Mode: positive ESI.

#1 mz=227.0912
m/z 227.0910 : 22.9 "C11H15O5+ (precursor)" | 209.0808 : 28.5 "C11H13O4+" | 181.0495 : 100.0 "C9H9O4+" | 179.0701 : 1.7 | 177.0544 : 1.3 | 173.0807 : 4.1 "C8H13O4+" | 171.0649 : 2.6 | 167.0701 : 4.2 "C9H11O3+" | 155.0702 : 87.9 "C8H11O3+ (*c1cc(OC)c(O)c(OC)c1)" | 153.0540 : 1.1 | 140.0467 : 45.5 "C7H8O3+•" | 123.0440 : 10.7 "C7H7O2+" | 95.0491 : 3.3 | 91.0390 : 1.8 | 73.0287 : 42.5 "C3H5O2+" | 55.0184 : 4.7 "C3H3O+".
ID: [M+H]+ of C11H14O5, probably COc1cc(C(=O)CCO)cc(OC)c1O. Likely class: Organooxygen compounds. Estimated probability 0.73. Elutes at 133 s.
Ranked candidates for C11H14O5 [M+H]+: COc1cc(C(=O)CCO)cc(OC)c1O (0.73); not listed (0.27)

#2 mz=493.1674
m/z 493.1683 : 71.8 "C22H30NaO11+ (precursor)" | 490.1432 : 8.0 | 272.9573 : 6.3 | 266.0766 : 18.9 "C11H15NaO6+•" | 222.8798 : 5.7 | 205.0470 : 100.0 "C9H10NaO4+" | 132.8614 : 5.7.
ID: C22H30NaO11+; most likely C22H30O11 as [M+Na]+. No structure assigned. A better scan would help confirm this. Estimated probability 0.91. Elutes at 134 s.
Ranked candidates for C22H30O11 [M+Na]+: COc1cc(C(O)C(CO)Oc2c(OC)cc(C(O)C(O)CO)cc2OC)cc(OC)c1O (in silico) (0.16); not listed (0.84)

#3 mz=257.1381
m/z 257.1352 : 16.4 | 193.0895 : 5.9 | 183.1007 : 10.9 "C10H15O3+" | 167.1084 : 6.0 | 165.1034 : 5.1 | 165.0910 : 36.5 "C10H13O2+" | 163.0756 : 9.5 "C10H11O2+" | 161.9991 : 5.3 | 137.0596 : 100.0 "C8H9O2+" | 133.0648 : 69.7 "C9H9O+" | 123.0806 : 6.3 "C8H11O+" | 111.0804 : 20.8 "C7H11O+" | 107.0857 : 5.1 "C8H11+" | 105.0699 : 17.1 "C8H9+" | 99.0441 : 7.6 "C5H7O2+" | 84.0446 : 7.8 | 75.0444 : 6.4 "C3H7O2+" | 69.0335 : 7.5 "C4H5O+" | 57.0340 : 10.8 "C3H5O+".
ID: [M+H]+ of C13H20O5; best candidate, uncertain: 2-[4-(3-Hydroxypropyl)-2-methoxyphenoxy]-1,3-propanediol, COc1cc(CCCO)ccc1OC(CO)CO. Estimated probability 0.62. Elutes at 134 s.
Ranked candidates for C13H20O5 [M+H]+: 2-[4-(3-Hydroxypropyl)-2-methoxyphenoxy]-1,3-propanediol, COc1cc(CCCO)ccc1OC(CO)CO (0.62); not listed (0.38)

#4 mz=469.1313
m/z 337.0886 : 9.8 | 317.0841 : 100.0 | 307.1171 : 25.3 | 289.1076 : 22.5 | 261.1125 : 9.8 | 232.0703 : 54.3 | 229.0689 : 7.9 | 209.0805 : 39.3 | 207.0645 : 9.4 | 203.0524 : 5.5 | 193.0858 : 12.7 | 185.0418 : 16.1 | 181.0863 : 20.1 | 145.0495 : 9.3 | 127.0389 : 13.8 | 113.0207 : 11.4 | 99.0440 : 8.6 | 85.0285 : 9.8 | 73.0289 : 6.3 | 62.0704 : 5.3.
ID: Tentative formulas, best first: C19H26NaO12+ (97% of fragment height). Top candidate: [M+Na]+ of C19H26O12. If C19H26NaO12+: fragments: 337.0886 C14H18NaO8+, 317.0841 C11H18NaO9+, 307.1171 C16H19O6+, 289.1076 C16H17O5+, 261.1125 C15H17O4+, 229.0689 C8H14NaO6+, 209.0805 C11H13O4+, 207.0645 C11H11O4+, 203.0524 C6H12NaO6+, 193.0858 C11H13O3+, 185.0418 C6H10NaO5+, 181.0863 C10H13O3+, 145.0495 C6H9O4+, 127.0389 C6H7O3+, 113.0207 C3H6NaO3+, 99.0440 C5H7O2+, 85.0285 C4H5O2+, 73.0289 C3H5O2+. Elutes at 137 s.

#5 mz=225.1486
m/z 207.1497 : 52.1 | 207.1358 : 25.0 | 193.0500 : 7.9 | 189.1272 : 12.6 "C13H17O+" | 179.1422 : 7.9 "C12H19O+" | 167.1065 : 15.6 "C10H15O2+" | 167.0705 : 12.2 "C9H11O3+" | 165.1272 : 12.4 "C11H17O+" | 161.1326 : 10.4 "C12H17+" | 153.0910 : 14.0 "C9H13O2+" | 151.1118 : 9.5 "C10H15O+" | 149.0963 : 34.9 "C10H13O+" | 147.1166 : 14.7 "C11H15+" | 147.0802 : 8.1 "C10H11O+" | 141.0908 : 11.4 "C8H13O2+" | 139.0753 : 49.6 "C8H11O2+" | 137.0963 : 16.0 "C9H13O+" | 127.0754 : 7.8 "C7H11O2+" | 123.1170 : 19.4 "C9H15+" | 123.0805 : 57.5 "C8H11O+" | 121.1010 : 24.0 "C9H13+" | 119.0859 : 17.5 "C9H11+" | 111.0804 : 18.4 "C7H11O+" | 109.1009 : 9.3 "C8H13+" | 109.0650 : 29.8 "C7H9O+" | 107.0855 : 13.8 "C8H11+" | 105.0697 : 9.5 "C8H9+" | 99.0441 : 30.4 "C5H7O2+" | 97.1012 : 16.5 "C7H13+" | 97.0650 : 14.8 "C6H9O+" | 95.0856 : 11.1 "C7H11+" | 95.0492 : 100.0 "C6H7O+" | 93.0699 : 12.3 "C7H9+" | 85.0284 : 23.5 "C4H5O2+" | 81.0701 : 9.4 "C6H9+" | 71.0495 : 19.3 "C4H7O+".
ID: C13H21O3+; most likely C13H20O3 as [M+H]+. No structure assigned. Estimated probability 0.74. Elutes at 137 s.

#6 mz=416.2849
m/z 416.2847 : 9.0 "C18H42NO9+ (precursor)" | 371.2276 : 44.0 "C16H35O9+" | 327.2023 : 4.3 "C14H31O8+" | 283.1755 : 4.3 "C12H27O7+" | 239.1487 : 1.5 | 221.1387 : 4.5 "C10H21O5+" | 177.1121 : 26.3 "C8H17O4+" | 133.0859 : 80.1 "C6H13O3+" | 131.0703 : 2.0 | 107.0706 : 3.1 | 103.0390 : 2.0 | 89.0598 : 100.0 "C4H9O2+" | 87.0440 : 3.9.
ID: C18H42NO9+; most likely C18H38O9 as [M+NH4]+. No structure assigned. Likely class: Organooxygen compounds. Estimated probability 0.84. Elutes at 139 s.
Ranked candidates for C18H38O9 [M+NH4]+: 3,6,9,12,15,18,21,24-octaoxahexacosan-1-ol, CCOCCOCCOCCOCCOCCOCCOCCOCCO (0.41); not listed (0.59)

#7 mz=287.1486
m/z 213.1121 : 31.5 "C11H17O4+" | 211.0966 : 7.5 "C11H15O4+" | 195.1015 : 35.3 "C11H15O3+" | 193.0859 : 3.6 | 181.0854 : 2.1 | 180.0778 : 2.9 | 172.0607 : 1.6 | 167.0703 : 100.0 "C9H11O3+" | 165.0550 : 1.2 | 163.0754 : 51.0 | 135.0803 : 13.8 "C9H11O+" | 133.0651 : 1.1 | 131.0490 : 2.4 | 107.0491 : 29.7 "C7H7O+" | 105.0699 : 1.9 | 103.0541 : 1.4 | 85.0397 : 2.0 | 57.0341 : 1.5.
ID: [M+H]+ of C14H22O6; best candidate, uncertain: COc1cc(CCCO)cc(OC)c1OC(CO)CO. Likely class: Benzene and substituted derivatives. Estimated probability 0.68. Elutes at 139 s.
Ranked candidates for C14H22O6 [M+H]+: COc1cc(CCCO)cc(OC)c1OC(CO)CO (0.68); not listed (0.32)

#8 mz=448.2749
m/z 395.2275 : 2.6 | 219.1225 : 3.6 | 201.1124 : 2.5 | 177.1124 : 3.6 | 175.0970 : 4.6 "C8H15O4+" | 157.0861 : 2.7 | 139.0754 : 1.2 | 133.0858 : 11.8 "C6H13O3+" | 131.0703 : 13.3 "C6H11O3+" | 117.0908 : 2.8 | 113.0597 : 13.8 "C6H9O2+" | 99.0442 : 1.0 | 95.0492 : 5.6 "C6H7O+" | 89.0598 : 22.2 "C4H9O2+" | 87.0442 : 100.0 "C4H7O2+" | 73.0651 : 2.1 | 73.0287 : 3.6 | 69.0339 : 2.4 | 59.0496 : 1.9.
ID: Tentative composition C18H42NO11+. Estimated probability 0.66. Elutes at 140 s.

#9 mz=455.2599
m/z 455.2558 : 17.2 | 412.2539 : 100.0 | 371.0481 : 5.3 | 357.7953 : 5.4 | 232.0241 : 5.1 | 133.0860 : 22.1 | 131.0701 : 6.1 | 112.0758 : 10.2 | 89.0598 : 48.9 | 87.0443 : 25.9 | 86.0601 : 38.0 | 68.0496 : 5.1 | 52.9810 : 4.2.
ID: Neutral losses: HNCO to 412.2539. Low-mass fragments fit 133.0860 C6H13O3+, 131.0701 C6H11O3+, 112.0758 C6H10NO+, 89.0598 C4H9O2+, 87.0443 C4H7O2+, 86.0601 C4H8NO+, 68.0496 C4H6N+. Commonly read as 133.0860 (polyethylene glycol unit), 89.0598 (polyethylene glycol unit), though other structures fit. Tentative formulas, best first: C19H39N2O10+ (87% of fragment height). Elutes at 140 s.

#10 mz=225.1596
m/z 225.1607 : 100.0 "C12H21N2O2+ (precursor)" | 207.1510 : 57.1 | 207.1016 : 10.5 | 189.1280 : 5.9 | 189.0920 : 4.9 | 179.1416 : 7.6 | 179.1073 : 6.1 "C11H15O2+" | 167.1060 : 7.8 "C10H15O2+" | 165.1279 : 6.8 "C11H17O+" | 165.0914 : 4.7 "C10H13O2+" | 161.1322 : 7.5 | 161.0969 : 5.0 "C11H13O+" | 149.0966 : 12.0 "C10H13O+" | 147.1171 : 5.3 "C11H15+" | 147.0808 : 4.1 "C10H11O+" | 143.1073 : 5.4 "C8H15O2+" | 139.0754 : 24.8 "C8H11O2+" | 137.0961 : 8.4 "C9H13O+" | 125.0600 : 4.3 "C7H9O2+" | 123.0804 : 16.7 "C8H11O+" | 121.1011 : 11.5 "C9H13+" | 121.0651 : 5.1 "C8H9O+" | 119.0855 : 8.9 "C9H11+" | 111.0805 : 10.5 "C7H11O+" | 109.1015 : 5.7 "C8H13+" | 109.0650 : 5.4 "C7H9O+" | 107.0859 : 4.9 "C8H11+" | 99.0439 : 11.4 "C5H7O2+" | 97.1014 : 8.6 "C7H13+" | 97.0649 : 6.8 "C6H9O+" | 95.0859 : 5.5 "C7H11+" | 95.0492 : 16.7 "C6H7O+" | 93.0701 : 4.3 "C7H9+" | 85.0651 : 4.2 "C5H9O+" | 83.0494 : 4.2 "C5H7O+" | 71.0495 : 5.8 "C4H7O+".
ID: C12H21N2O2+; most likely C12H20N2O2 as [M+H]+. No structure assigned. Estimated probability 0.97. Elutes at 140 s.

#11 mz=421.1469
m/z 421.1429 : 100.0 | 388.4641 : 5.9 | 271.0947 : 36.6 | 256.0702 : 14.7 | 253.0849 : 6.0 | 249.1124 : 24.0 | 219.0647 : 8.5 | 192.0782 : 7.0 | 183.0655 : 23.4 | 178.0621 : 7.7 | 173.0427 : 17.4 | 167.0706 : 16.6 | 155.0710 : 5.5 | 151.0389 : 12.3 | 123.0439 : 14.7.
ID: Low-mass fragments fit 167.0706 C9H11O3+, 123.0439 C7H7O2+. Elutes at 144 s.

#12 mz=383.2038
m/z 383.2060 : 100.0 "C18H32NaO7+ (precursor)" | 365.1945 : 10.4 "C18H30NaO6+" | 353.1959 : 2.2 | 339.3720 : 1.8 | 323.1854 : 1.9 "C18H27O5+" | 283.1514 : 2.1 "C13H24NaO5+" | 214.2506 : 1.6 | 213.8435 : 1.6 | 185.1187 : 1.7 | 174.9199 : 1.6 | 71.9132 : 1.3.
ID: Tentative composition C18H32NaO7+. A better scan would help confirm this. Estimated probability 0.70. Elutes at 144 s.

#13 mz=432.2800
m/z 415.2535 : 10.3 "C18H39O10+" | 371.2271 : 1.3 | 327.2012 : 1.2 | 283.1751 : 1.4 | 221.1382 : 2.4 | 177.1120 : 16.1 "C8H17O4+ (*CCOCCOCCOCCO)" | 133.0858 : 59.9 "C6H13O3+ (*CCOCCOCCO)" | 131.0702 : 2.1 | 107.0702 : 2.7 | 89.0597 : 100.0 "C4H9O2+ (*CCOCCO)" | 87.0441 : 5.2 "C4H7O2+" | 73.0650 : 1.1.
ID: [M+NH4]+ of C18H38O10, probably Nonaethylene glycol, OCCOCCOCCOCCOCCOCCOCCOCCOCCO. Likely class: Organooxygen compounds. Estimated probability 0.88. Elutes at 145 s.
Ranked candidates for C18H38O10 [M+NH4]+: Nonaethylene glycol, OCCOCCOCCOCCOCCOCCOCCOCCOCCO (0.88); not listed (0.12)

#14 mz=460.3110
m/z 460.3101 : 8.7 "C20H46NO10+ (precursor)" | 415.2538 : 27.3 "C18H39O10+" | 371.2270 : 1.9 | 327.2015 : 2.1 | 283.1743 : 3.2 | 239.1487 : 1.7 | 221.1387 : 5.0 "C10H21O5+" | 177.1121 : 25.0 "C8H17O4+" | 175.0968 : 1.3 | 133.0858 : 80.4 "C6H13O3+" | 131.0700 : 2.7 | 107.0702 : 2.1 | 103.0391 : 3.2 | 89.0597 : 100.0 "C4H9O2+" | 87.0440 : 6.3 "C4H7O2+".
ID: [M+NH4]+ of C20H42O10; best candidate, uncertain: PEG-10EO, CCOCCOCCOCCOCCOCCOCCOCCOCCOCCO. Likely class: Organooxygen compounds. Estimated probability 0.55. Elutes at 147 s.
Ranked candidates for C20H42O10 [M+NH4]+: PEG-10EO, CCOCCOCCOCCOCCOCCOCCOCCOCCOCCO (0.55); not listed (0.45)

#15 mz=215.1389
m/z 215.1398 : 14.6 "C10H19N2O3+ (precursor)" | 213.0441 : 2.7 | 197.1286 : 3.6 | 187.1112 : 1.4 | 187.0630 : 2.8 | 173.0965 : 1.9 | 173.0591 : 2.2 | 172.1331 : 24.0 "C9H18NO2+" | 169.0753 : 1.5 | 155.1066 : 8.7 "C9H15O2+" | 154.1226 : 100.0 "C9H16NO+" | 150.9912 : 4.4 | 145.0646 : 2.0 | 137.0959 : 9.9 "C9H13O+" | 136.1115 : 1.5 | 125.0357 : 2.0 | 120.0439 : 1.6 | 119.0854 : 4.6 "C9H11+" | 111.1167 : 1.9 | 111.0804 : 1.8 | 109.1011 : 18.0 "C8H13+" | 97.1014 : 1.2 | 95.0855 : 16.8 "C7H11+" | 93.0700 : 1.6 | 91.0542 : 1.3 | 85.0398 : 1.5 | 83.0856 : 4.0 | 77.0024 : 1.0 | 71.0496 : 1.4 | 71.0129 : 1.8 | 69.0702 : 5.1 "C5H9+" | 67.0547 : 6.0 "C5H7+" | 61.0401 : 4.7 | 56.9653 : 5.5 | 56.0500 : 8.3 "C3H6N+" | 55.0547 : 2.7.
ID: [M+H]+ of C10H18N2O3, probably Dethiobiotin, CC1NC(=O)NC1CCCCCC(=O)O. Estimated probability 0.76. Elutes at 148 s.
Ranked candidates for C10H18N2O3 [M+H]+: Dethiobiotin, CC1NC(=O)NC1CCCCCC(=O)O (0.76); not listed (0.24)

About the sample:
Source: Homo sapiens
MS platform: Q Exactive
Sample metadata: method: C18 reverse phase, positive ESI, Q Exactive; clinical group: Staphylococcus aureus device infection; time: day 7; treatment: bacteriophage therapy with antibiotics; extract: ethanol-water (1:1); material: skin swab
Project: Bacteriophage
